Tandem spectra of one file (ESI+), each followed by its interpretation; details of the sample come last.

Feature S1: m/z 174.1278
major, > 20 %: 132.0808 [C9H10N+ (loss of C3H6)] 174.1278 [precursor] | moderate, 5–20 %: 88.0221 118.0653 [C8H8N+ (loss of C4H8)] 159.1042 [C11H13N+•] | minor, ≤ 5 %: 57.0342 57.0705 [C4H9+] 106.0653 [C7H8N+ (loss of C5H8)] 144.0810 [C10H10N+ (loss of C2H6)] 145.0887 [C10H11N+•] 158.0968 [C11H12N+ (loss of CH4)] 167.0557
What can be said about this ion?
[M+H]+ of C12H15N, probably 2,2,4-Trimethyl-1,2-dihydroquinoline, CC1=CC(C)(C)Nc2ccccc21. Estimated probability 0.82. Observed at 991 s.
Possible structures for C12H15N [M+H]+ (probability): 2,2,4-Trimethyl-1,2-dihydroquinoline, CC1=CC(C)(C)Nc2ccccc21, p=82%; other, p=18%

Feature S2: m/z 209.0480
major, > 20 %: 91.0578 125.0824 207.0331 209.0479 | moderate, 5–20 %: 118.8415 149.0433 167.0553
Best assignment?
Reads as siloxane background ion. This scan alone may not settle the call. Estimated probability 0.93. Observed at 991 s.

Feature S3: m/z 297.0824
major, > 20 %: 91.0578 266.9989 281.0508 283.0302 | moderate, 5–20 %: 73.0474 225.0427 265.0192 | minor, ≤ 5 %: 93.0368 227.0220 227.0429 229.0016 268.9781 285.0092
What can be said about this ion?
Likely iron adduct ion: FeC10H25O4S+. Estimated probability 0.68. Observed at 992 s.

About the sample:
Species: Synechococcus elongatus
MS platform: Q Exactive HF
Preparation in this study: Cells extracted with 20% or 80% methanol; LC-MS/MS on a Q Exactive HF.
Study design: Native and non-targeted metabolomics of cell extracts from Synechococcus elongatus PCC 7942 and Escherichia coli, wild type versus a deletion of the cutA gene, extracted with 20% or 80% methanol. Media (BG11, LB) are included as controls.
Strain: PCC 7942
Extract: 20% methanol
Genotype: cutA deletion
Dataset: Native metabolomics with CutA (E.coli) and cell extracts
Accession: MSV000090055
